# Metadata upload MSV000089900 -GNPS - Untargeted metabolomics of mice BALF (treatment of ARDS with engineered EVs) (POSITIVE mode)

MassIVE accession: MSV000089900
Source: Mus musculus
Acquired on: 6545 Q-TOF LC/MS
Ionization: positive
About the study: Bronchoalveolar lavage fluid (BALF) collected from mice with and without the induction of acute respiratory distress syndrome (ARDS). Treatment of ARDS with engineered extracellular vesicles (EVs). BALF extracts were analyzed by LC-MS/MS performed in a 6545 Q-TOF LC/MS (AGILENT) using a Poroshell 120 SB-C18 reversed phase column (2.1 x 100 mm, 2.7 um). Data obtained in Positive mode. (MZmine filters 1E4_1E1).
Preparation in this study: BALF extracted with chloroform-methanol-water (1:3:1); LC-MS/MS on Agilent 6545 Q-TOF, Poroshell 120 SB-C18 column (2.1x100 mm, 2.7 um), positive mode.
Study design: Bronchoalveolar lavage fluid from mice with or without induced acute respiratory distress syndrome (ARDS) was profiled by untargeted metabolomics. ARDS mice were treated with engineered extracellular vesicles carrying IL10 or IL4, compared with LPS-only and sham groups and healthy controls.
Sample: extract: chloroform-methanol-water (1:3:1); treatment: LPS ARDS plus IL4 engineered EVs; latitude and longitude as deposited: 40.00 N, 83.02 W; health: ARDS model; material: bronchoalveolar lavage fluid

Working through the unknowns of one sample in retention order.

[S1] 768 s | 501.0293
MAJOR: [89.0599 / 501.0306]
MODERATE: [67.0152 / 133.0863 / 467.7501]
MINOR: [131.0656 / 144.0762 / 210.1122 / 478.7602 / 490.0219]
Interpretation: No formula scored well. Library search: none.

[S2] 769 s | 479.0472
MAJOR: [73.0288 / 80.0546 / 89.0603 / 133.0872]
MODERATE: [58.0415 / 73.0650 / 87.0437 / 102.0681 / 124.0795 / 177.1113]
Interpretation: No formula scored well. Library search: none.

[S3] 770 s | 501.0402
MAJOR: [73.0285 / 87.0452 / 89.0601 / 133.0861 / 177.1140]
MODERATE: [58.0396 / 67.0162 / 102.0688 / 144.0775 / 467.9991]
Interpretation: No formula scored well. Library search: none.

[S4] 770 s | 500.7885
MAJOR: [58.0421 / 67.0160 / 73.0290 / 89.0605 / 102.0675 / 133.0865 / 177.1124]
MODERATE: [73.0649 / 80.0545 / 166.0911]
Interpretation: No formula scored well. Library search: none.

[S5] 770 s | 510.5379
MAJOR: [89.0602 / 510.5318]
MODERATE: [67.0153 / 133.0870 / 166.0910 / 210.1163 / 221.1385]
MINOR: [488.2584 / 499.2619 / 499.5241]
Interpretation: No formula scored well. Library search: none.

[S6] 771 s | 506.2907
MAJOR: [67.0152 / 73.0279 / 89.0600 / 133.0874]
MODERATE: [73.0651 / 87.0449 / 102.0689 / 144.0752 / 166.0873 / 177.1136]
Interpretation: No formula scored well. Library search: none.

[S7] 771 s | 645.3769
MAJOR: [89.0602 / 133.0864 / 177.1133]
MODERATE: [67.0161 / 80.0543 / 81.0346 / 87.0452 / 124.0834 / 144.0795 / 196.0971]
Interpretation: No formula scored well. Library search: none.

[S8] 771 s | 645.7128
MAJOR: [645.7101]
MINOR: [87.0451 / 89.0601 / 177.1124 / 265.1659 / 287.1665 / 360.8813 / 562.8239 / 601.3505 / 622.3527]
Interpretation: No formula scored well. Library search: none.

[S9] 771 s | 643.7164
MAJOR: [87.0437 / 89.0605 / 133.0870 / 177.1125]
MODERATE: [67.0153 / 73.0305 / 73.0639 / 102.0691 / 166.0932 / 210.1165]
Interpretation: No formula scored well. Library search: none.

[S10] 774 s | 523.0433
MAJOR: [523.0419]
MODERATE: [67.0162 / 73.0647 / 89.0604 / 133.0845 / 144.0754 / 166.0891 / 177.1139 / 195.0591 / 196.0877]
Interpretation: No formula scored well. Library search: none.

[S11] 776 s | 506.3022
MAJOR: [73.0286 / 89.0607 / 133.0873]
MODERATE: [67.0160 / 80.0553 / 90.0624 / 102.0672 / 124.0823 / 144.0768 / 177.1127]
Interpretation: No formula scored well. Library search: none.

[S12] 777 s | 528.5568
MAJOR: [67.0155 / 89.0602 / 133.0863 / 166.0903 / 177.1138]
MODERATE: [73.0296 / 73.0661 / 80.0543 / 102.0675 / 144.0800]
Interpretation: No formula scored well. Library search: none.

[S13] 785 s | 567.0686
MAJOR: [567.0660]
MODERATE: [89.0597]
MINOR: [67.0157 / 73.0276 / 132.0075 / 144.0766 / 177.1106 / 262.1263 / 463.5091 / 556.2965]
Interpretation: No formula scored well. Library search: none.

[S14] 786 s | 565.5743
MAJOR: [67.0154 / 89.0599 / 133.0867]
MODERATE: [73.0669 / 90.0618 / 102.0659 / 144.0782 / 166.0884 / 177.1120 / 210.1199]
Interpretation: No formula scored well. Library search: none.

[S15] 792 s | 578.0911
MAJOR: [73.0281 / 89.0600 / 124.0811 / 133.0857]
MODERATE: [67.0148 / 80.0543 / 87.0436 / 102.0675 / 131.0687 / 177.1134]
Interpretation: No formula scored well. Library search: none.

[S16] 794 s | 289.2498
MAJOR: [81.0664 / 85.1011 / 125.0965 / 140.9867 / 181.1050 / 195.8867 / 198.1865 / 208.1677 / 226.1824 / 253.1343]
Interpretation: Losses from the precursor: C3H9NO2 to 198.1865. No formula scored well. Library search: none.

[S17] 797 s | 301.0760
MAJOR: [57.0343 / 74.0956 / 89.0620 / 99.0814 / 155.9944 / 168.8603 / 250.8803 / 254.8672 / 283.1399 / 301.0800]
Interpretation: No formula scored well. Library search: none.

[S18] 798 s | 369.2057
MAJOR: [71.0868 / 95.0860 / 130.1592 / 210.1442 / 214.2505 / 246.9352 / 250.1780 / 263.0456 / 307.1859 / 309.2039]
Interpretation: No formula scored well. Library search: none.

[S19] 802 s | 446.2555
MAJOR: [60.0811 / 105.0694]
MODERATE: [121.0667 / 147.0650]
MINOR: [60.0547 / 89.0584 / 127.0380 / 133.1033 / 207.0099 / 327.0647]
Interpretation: No formula scored well. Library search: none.

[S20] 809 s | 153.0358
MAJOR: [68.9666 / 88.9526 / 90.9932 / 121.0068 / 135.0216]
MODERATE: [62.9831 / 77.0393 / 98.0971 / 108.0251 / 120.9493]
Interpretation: No formula scored well. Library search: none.

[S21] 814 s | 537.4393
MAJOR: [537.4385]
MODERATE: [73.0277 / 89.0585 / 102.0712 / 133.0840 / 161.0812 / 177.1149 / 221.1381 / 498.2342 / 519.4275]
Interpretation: Losses from the precursor: H2O to 519.4275. No formula scored well. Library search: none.

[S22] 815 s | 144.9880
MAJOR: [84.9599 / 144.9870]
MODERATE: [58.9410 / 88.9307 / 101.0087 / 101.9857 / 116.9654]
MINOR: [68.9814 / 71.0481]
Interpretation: Likely inorganic or metal-containing ion. A better scan would help confirm this.

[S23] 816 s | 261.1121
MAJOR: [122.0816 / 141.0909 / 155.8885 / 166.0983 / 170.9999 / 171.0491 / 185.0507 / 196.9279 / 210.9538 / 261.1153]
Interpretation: No formula scored well. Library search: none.

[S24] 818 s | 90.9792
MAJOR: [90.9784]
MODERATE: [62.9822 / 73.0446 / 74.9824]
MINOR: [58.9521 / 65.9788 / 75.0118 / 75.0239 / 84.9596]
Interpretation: Likely inorganic or metal-containing ion.

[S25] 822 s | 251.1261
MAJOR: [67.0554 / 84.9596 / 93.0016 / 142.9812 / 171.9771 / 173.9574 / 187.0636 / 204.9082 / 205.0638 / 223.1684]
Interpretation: Ion formula probably C12H20NaO4+. The call may need more than this one scan. Much of the strong signal is not assigned to this ion.

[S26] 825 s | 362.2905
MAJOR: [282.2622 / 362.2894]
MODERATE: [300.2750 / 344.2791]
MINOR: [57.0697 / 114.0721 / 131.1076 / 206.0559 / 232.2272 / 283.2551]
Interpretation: Losses from the precursor: H2O to 344.2791. No formula scored well. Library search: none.

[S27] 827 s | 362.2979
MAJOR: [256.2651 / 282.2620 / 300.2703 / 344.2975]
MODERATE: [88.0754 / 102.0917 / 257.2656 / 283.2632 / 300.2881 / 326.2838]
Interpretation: No formula scored well. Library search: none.

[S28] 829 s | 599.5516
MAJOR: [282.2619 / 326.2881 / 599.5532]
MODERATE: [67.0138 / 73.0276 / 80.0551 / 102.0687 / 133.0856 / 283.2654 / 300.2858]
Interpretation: No formula scored well. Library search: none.

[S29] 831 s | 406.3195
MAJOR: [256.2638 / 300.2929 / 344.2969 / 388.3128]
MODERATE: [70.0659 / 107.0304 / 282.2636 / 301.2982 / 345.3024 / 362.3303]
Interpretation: Losses from the precursor: CO2 to 362.3303. No formula scored well. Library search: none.

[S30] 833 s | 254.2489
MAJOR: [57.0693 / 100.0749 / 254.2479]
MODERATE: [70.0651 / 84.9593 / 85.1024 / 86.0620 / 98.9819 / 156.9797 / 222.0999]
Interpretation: Ion formula probably C16H32NO+.
